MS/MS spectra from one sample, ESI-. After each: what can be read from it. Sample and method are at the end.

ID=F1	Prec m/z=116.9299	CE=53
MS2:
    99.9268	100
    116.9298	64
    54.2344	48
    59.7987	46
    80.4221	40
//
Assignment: Likely inorganic or metal-containing ion. This scan alone may not settle the call. The spectrum may be mixed. Observed at 1510 s.

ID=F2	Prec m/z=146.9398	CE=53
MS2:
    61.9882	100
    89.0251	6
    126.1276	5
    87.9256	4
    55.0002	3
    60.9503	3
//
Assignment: Likely inorganic or metal-containing ion. This scan alone may not settle the call. The spectrum may be mixed. Observed at 1516 s.

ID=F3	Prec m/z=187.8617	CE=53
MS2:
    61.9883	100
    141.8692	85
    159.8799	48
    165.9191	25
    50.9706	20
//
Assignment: Likely inorganic or metal-containing ion. This scan alone may not settle the call. Observed at 1519 s.

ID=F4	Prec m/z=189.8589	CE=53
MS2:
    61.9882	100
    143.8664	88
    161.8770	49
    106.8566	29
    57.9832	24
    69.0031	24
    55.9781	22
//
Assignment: Likely inorganic or metal-containing ion. This scan alone may not settle the call. Observed at 1519 s.

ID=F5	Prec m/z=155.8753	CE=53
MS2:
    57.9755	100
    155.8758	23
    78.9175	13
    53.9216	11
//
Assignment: Likely inorganic or metal-containing ion. This scan alone may not settle the call. Observed at 1519 s.

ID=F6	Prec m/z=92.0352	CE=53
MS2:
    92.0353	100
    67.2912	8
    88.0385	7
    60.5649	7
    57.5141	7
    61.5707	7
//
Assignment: Ion formula probably C2H6NO3-. This scan alone may not settle the call. Observed at 1522 s.

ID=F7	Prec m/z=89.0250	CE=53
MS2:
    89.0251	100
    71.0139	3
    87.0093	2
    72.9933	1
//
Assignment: Likely formula C3H6O3 ([M-H]-, ion C3H5O3-). Observed at 1529 s.
Peak formulas, by exact mass: 71.0139: C3H3O2- (loss of H2O); 72.9933: C2HO3- (loss of CH4); 89.0251: precursor
Ranked candidates for C3H6O3 [M-H]-: 0.17 Lactic acid, CC(O)C(=O)O; 0.08 1,1-dihydroxypropan-2-one, CC(=O)C(O)O; 0.06 Dihydroxyacetone, O=C(CO)CO; 0.05 prop-2-ene-1,1,2-triol, C=C(O)C(O)O; 0.04 3,3-dihydroxypropanal, O=CCC(O)O; 0.60 none of these

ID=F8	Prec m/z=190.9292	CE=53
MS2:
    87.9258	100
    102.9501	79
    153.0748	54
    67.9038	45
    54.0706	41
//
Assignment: Likely inorganic or metal-containing ion. Observed at 1529 s.

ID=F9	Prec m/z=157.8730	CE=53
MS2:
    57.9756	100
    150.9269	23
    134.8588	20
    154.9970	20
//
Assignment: Likely inorganic or metal-containing ion. Observed at 1530 s.

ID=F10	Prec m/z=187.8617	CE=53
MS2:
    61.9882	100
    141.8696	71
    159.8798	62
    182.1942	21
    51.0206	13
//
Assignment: Likely inorganic or metal-containing ion. This scan alone may not settle the call. Observed at 1542 s.

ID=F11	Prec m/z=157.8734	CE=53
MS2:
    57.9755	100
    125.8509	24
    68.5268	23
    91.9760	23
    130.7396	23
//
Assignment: Likely inorganic or metal-containing ion. This scan alone may not settle the call. Observed at 1549 s.

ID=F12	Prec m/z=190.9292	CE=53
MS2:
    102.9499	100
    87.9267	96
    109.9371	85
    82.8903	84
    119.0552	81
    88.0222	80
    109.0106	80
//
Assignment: Likely inorganic or metal-containing ion. This scan alone may not settle the call. Observed at 1552 s.

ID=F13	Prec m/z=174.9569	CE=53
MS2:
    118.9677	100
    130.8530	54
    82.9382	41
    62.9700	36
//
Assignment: Likely inorganic or metal-containing ion. Observed at 1552 s.

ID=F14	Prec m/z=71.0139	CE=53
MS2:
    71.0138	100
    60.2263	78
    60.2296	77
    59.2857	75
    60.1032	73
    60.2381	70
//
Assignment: Ion formula probably C3H3O2-. Another ion of the same compound would help confirm this. Some main peaks are unassigned, so the spectrum may be mixed. Observed at 1553 s.

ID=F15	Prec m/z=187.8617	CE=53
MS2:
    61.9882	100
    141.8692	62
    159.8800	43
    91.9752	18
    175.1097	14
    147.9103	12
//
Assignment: Likely inorganic or metal-containing ion. This scan alone may not settle the call. Observed at 1565 s.

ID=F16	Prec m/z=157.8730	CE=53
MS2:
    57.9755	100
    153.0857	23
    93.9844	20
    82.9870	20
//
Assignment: Likely inorganic or metal-containing ion. Observed at 1566 s.

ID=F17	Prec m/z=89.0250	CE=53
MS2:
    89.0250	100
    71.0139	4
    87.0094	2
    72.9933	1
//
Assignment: Likely formula C3H6O3 ([M-H]-, ion C3H5O3-). Observed at 1575 s.
Peak formulas, by exact mass: 71.0139: C3H3O2- (loss of H2O); 72.9933: C2HO3- (loss of CH4); 89.0250: precursor
Ranked candidates for C3H6O3 [M-H]-: 0.17 Lactic acid, CC(O)C(=O)O; 0.08 1,1-dihydroxypropan-2-one, CC(=O)C(O)O; 0.06 Dihydroxyacetone, O=C(CO)CO; 0.05 prop-2-ene-1,1,2-triol, C=C(O)C(O)O; 0.04 3,3-dihydroxypropanal, O=CCC(O)O; 0.60 none of these

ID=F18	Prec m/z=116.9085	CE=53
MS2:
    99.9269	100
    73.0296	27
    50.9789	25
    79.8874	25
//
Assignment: Likely inorganic or metal-containing ion. The spectrum may be mixed. Observed at 1582 s.

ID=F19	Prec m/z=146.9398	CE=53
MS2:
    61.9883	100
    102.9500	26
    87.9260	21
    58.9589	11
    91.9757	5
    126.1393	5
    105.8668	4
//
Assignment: Likely inorganic or metal-containing ion. The spectrum may be mixed. Observed at 1586 s.

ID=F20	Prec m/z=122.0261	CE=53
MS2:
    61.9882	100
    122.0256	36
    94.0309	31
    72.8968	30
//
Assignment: Likely inorganic or metal-containing ion. This scan alone may not settle the call. Observed at 1589 s.

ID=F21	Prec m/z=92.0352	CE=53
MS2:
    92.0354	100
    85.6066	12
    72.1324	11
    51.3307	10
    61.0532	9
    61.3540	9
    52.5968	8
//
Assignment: The ion is C2H6NO3-. This scan alone may not settle the call. Observed at 1592 s.

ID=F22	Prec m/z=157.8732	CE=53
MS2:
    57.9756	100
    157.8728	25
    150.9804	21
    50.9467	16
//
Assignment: Likely inorganic or metal-containing ion. Observed at 1593 s.

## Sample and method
Organism: Rattus norvegicus
MS platform: Thermo Q Exactive Orbitrap
This injection: dose: 15 mg/kg/day; health: control (group housed); time: 3 weeks treatment; material: serum; treatment: fluoxetine; chromatography: HILIC; SeQuant ZIC-HILIC (150 x 2.1mm,5um)
Project: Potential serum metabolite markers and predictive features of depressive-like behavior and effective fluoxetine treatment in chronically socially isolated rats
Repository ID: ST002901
